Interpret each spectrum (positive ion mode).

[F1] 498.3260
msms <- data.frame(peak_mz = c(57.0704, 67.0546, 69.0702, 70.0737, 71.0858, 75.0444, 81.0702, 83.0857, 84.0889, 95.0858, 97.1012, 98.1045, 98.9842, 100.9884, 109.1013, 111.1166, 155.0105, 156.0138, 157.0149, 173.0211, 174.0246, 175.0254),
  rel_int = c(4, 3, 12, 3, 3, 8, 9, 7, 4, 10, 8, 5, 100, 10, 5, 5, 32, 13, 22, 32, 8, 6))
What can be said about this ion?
Fragments with one fitting formula: 109.1013 C8H13+, 97.1012 C7H13+, 95.0858 C7H11+, 83.0857 C6H11+, 81.0702 C6H9+, 75.0444 C3H7O2+, 69.0702 C5H9+. Elutes at 6.6 min.

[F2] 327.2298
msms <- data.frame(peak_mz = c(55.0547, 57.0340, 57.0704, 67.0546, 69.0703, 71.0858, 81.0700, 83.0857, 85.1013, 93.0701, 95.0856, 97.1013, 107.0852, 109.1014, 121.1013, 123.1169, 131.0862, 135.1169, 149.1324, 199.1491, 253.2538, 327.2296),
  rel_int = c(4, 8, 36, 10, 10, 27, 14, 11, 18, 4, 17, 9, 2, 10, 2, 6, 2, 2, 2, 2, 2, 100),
  ion = c("C4H7+", "C3H5O+", "C4H9+", "C5H7+", "C5H9+", "C5H11+", "C6H9+", "C6H11+", "C6H13+", "C7H9+", "C7H11+", "C7H13+", "C8H11+", "C8H13+", NA, "C9H15+", "C10H11+ (C10H21NaO2 lost)", NA, "C11H17+ (C9H15NaO2 lost)", "C15H19+ (C5H13NaO2 lost)", NA, "precursor"))
Best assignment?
Best ion formula, uncertain: C20H32NaO2+. This ion alone may not settle the call. Elutes at 6.7 min.

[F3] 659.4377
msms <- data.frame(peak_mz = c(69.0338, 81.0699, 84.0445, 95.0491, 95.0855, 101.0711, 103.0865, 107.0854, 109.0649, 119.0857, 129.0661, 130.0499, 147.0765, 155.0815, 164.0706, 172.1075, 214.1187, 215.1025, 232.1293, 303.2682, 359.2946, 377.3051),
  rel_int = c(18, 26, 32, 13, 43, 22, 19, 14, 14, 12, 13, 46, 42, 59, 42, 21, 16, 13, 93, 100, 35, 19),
  ion = c("C4H5O+", "C6H9+", "C4H6NO+", "C6H7O+", "C7H11+", "C4H9N2O+", "C4H11N2O+", "C8H11+", "C7H9O+", "C9H11+", "C5H9N2O2+", "C5H8NO3+", "C5H11N2O3+", "C7H11N2O2+", "C9H10NO2+", "C7H14N3O2+", "C9H16N3O3+", "C9H15N2O4+", "C9H18N3O4+", "C21H35O+", "C24H39O2+", "C24H41O3+"))
Identity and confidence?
Tentatively Fusaristatin A, C=C1NC(=O)C(C)C(CCC(C)C(=O)C=CC(C)=CCCC(C)CCCCCC)OC(=O)C(CCC(N)=O)NC(=O)C(C)CNC1=O or a related isomer (C36H58N4O7, [M+H]+). Elutes at 6.9 min.
Possible structures for C36H58N4O7 [M+H]+ (probability): Fusaristatin A, C=C1NC(=O)C(C)C(CCC(C)C(=O)C=CC(C)=CCCC(C)CCCCCC)OC(=O)C(CCC(N)=O)NC(=O)C(C)CNC1=O (68%); none of these (32%)

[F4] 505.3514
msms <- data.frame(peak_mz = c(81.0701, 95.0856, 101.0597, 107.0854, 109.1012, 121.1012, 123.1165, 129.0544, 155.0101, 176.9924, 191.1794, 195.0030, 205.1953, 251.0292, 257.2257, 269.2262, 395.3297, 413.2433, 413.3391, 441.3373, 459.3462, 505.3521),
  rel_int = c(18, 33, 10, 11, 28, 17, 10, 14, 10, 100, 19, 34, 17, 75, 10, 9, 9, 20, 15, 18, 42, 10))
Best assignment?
Neutral losses: CH2O2 to 459.3462. Fragments with one fitting formula: 129.0544 C6H9O3+, 123.1165 C9H15+, 109.1012 C8H13+, 107.0854 C8H11+, 101.0597 C5H9O2+, 95.0856 C7H11+, 81.0701 C6H9+. Elutes at 6.9 min.

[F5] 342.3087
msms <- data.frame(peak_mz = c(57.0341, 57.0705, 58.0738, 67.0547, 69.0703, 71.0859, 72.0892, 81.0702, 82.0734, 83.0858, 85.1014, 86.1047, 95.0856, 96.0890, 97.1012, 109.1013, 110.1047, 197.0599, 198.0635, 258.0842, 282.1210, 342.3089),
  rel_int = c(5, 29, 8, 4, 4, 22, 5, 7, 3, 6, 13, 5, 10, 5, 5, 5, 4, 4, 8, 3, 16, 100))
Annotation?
Likely the lipid MG 18:0 (C21H42O4, [M+H-H2O]+). What was isolated is the M+1 isotope of that ion. Elutes at 7.1 min.

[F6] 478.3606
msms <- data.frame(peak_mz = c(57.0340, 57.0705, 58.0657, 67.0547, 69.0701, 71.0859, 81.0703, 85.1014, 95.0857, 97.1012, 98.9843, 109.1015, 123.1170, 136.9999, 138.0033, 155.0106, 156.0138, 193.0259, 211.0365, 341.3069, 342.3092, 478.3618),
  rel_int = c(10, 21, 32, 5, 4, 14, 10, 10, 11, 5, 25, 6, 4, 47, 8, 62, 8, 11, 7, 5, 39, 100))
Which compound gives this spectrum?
Fragments with one fitting formula: 123.1170 C9H15+, 109.1015 C8H13+, 97.1012 C7H13+, 95.0857 C7H11+, 85.1014 C6H13+, 81.0703 C6H9+, 71.0859 C5H11+, 69.0701 C5H9+, 67.0547 C5H7+, 57.0340 C3H5O+. Elutes at 7.1 min.

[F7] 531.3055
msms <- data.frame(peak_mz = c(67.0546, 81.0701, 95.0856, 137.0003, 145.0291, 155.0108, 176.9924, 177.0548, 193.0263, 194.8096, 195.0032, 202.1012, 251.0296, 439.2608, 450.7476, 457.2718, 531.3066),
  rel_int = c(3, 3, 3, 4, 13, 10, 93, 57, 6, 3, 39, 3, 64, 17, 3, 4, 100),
  ion = c(NA, NA, NA, NA, "C9H5O2+", NA, "C3H7NaO5P+", "C10H9O3+", NA, NA, "C3H9NaO6P+", NA, "C6H13NaO7P+", "C24H40O5P+ (CH9NaO3 lost)", NA, "C24H42O6P+ (CH7NaO2 lost)", "precursor"))
What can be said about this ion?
A weak lead: LPG O-19:2, C25H49O8P, [M+Na]+. This ion alone may not settle the call. Elutes at 7.2 min.

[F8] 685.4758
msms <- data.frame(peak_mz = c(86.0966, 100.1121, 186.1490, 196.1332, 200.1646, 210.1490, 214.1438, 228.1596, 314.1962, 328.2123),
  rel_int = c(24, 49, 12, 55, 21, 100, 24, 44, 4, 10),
  ion = c("C5H12N+", "C6H14N+", "C10H20NO2+", "C11H18NO2+", "C11H22NO2+", "C12H20NO2+", "C11H20NO3+", "C12H22NO3+", NA, "C17H30NO5+"))
What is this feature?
Ion C35H65N4O9+, likely [M+NH4]+ of C35H61N3O9; structure open. Elutes at 7.6 min.
Possible structures for C35H61N3O9 [M+NH4]+ (probability): Enniatin A1, CCC(C)C1C(=O)OC(C(C)C)C(=O)N(C)C(C(C)CC)C(=O)OC(C(C)C)C(=O)N(C)C(C(C)C)C(=O)OC(C(C)C)C(=O)N1C (10%); CCC(C)C1C(=O)OC(C(C)C)C(=O)N(C)C(CC(C)C)C(=O)OC(C(C)C)C(=O)N(C)C(C(C)C)C(=O)OC(C(C)C)C(=O)N1C (3%); none of these (87%)

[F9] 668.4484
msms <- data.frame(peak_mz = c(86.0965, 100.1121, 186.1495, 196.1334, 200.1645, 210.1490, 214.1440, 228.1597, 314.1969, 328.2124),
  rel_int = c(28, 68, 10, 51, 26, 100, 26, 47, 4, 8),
  ion = c("C5H12N+", "C6H14N+", "C10H20NO2+", "C11H18NO2+", "C11H22NO2+", "C12H20NO2+", "C11H20NO3+", "C12H22NO3+", NA, "C17H30NO5+"))
What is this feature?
Tentatively CCC(C)C1C(=O)OC(C(C)C)C(=O)N(C)C(CC(C)C)C(=O)OC(C(C)C)C(=O)N(C)C(C(C)C)C(=O)OC(C(C)C)C(=O)N1C or a related isomer (C35H61N3O9, [M+H]+). Elutes at 7.7 min.
Possible structures for C35H61N3O9 [M+H]+ (probability): Enniatin A1, CCC(C)C1C(=O)OC(C(C)C)C(=O)N(C)C(C(C)CC)C(=O)OC(C(C)C)C(=O)N(C)C(C(C)C)C(=O)OC(C(C)C)C(=O)N1C (30%); CCC(C)C1C(=O)OC(C(C)C)C(=O)N(C)C(CC(C)C)C(=O)OC(C(C)C)C(=O)N(C)C(C(C)C)C(=O)OC(C(C)C)C(=O)N1C (7%); Enniatin E, CCC(C)C1C(=O)OC(C(C)C)C(=O)N(C)C(C(C)C)C(=O)OC(C(C)C)C(=O)N(C)C(CC(C)C)C(=O)OC(C(C)C)C(=O)N1C (4%); CCC(C)C1C(=O)OC(C(C)C)C(=O)N(C)C(C(C)C)C(=O)OC(C(C)C)C(=O)N(C)C(C(C)C)C(=O)OC(CC(C)C)C(=O)N1C (3%); none of these (56%)

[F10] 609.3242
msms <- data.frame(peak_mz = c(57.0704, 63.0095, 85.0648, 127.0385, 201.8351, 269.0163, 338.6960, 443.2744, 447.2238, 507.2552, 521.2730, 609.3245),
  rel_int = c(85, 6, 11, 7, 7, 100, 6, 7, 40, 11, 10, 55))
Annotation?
Fragments with one fitting formula: 85.0648 C5H9O+, 57.0704 C4H9+. Elutes at 7.7 min.

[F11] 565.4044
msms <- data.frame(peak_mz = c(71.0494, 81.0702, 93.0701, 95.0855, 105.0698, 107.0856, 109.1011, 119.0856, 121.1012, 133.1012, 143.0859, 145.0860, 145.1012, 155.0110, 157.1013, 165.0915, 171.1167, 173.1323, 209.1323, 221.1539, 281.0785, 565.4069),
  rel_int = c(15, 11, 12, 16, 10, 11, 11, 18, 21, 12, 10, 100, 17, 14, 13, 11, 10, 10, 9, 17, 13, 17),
  ion = c("C4H7O+", "C6H9+", "C7H9+", "C7H11+", "C8H9+", "C8H11+", "C8H13+", "C9H11+", NA, NA, "C11H11+", NA, "C11H13+", NA, "C12H13+", "C10H13O2+", "C13H15+", "C13H17+", "C16H17+", "C14H21O2+", NA, "precursor"))
Annotation?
Ion formula C40H53O2+; adduct and structure open. This scan alone may not settle the call. Elutes at 7.7 min.

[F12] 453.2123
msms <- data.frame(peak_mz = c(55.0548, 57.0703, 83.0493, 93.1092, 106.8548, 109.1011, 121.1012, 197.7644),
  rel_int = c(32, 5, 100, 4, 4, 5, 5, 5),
  ion = c("C4H7+", "C4H9+", "C5H7O+", NA, NA, "C8H13+", NA, NA))
What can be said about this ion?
Best ion formula, uncertain: C23H33O9+. Elutes at 7.8 min.

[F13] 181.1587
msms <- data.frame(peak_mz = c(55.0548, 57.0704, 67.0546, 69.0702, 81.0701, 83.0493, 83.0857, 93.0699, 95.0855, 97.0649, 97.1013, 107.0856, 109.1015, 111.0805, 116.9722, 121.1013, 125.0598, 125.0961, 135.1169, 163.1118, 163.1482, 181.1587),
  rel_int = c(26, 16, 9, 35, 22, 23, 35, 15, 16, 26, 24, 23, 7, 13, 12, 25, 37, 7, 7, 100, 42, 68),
  ion = c("C4H7+ (C8H14O lost)", "C4H9+ (C8H12O lost)", "C5H7+ (C7H14O lost)", "C5H9+ (C7H12O lost)", "C6H9+ (C6H12O lost)", "C5H7O+ (C7H14 lost)", "C6H11+ (C6H10O lost)", "C7H9+ (C5H12O lost)", "C7H11+ (C5H10O lost)", "C6H9O+ (C6H12 lost)", "C7H13+ (C5H8O lost)", "C8H11+ (C4H10O lost)", "C8H13+ (C4H8O lost)", "C7H11O+ (C5H10 lost)", NA, NA, NA, "C8H13O+ (C4H8 lost)", NA, NA, "C12H19+ (H2O lost)", "precursor"))
Identity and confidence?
Ion formula C12H21O+; adduct and structure open. Elutes at 8.0 min.

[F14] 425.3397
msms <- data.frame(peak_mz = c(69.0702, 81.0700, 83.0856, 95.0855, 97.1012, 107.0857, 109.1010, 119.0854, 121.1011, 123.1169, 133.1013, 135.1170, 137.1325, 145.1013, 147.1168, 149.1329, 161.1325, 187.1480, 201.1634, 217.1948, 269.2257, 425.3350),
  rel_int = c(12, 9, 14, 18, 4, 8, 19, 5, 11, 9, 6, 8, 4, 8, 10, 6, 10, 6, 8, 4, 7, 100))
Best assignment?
Fragments with one fitting formula: 161.1325 C12H17+, 149.1329 C11H17+, 147.1168 C11H15+, 145.1013 C11H13+, 137.1325 C10H17+, 123.1169 C9H15+, 119.0854 C9H11+, 109.1010 C8H13+, 107.0857 C8H11+, 97.1012 C7H13+, 95.0855 C7H11+, 83.0856 C6H11+, 81.0700 C6H9+, 69.0702 C5H9+. Elutes at 8.9 min.

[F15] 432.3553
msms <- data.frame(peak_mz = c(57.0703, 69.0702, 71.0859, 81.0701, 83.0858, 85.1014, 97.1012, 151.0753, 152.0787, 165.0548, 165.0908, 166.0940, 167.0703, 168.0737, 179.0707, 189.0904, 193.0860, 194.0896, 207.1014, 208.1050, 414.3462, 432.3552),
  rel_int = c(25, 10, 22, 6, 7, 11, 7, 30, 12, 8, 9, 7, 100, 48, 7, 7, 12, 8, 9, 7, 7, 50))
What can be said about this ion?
Best ion formula, uncertain: C28H47O3+. What was isolated is the M+1 isotope of that ion. Elutes at 9.8 min.

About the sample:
Source given for the study: environmental samples
Instrument: Q Exactive
Method: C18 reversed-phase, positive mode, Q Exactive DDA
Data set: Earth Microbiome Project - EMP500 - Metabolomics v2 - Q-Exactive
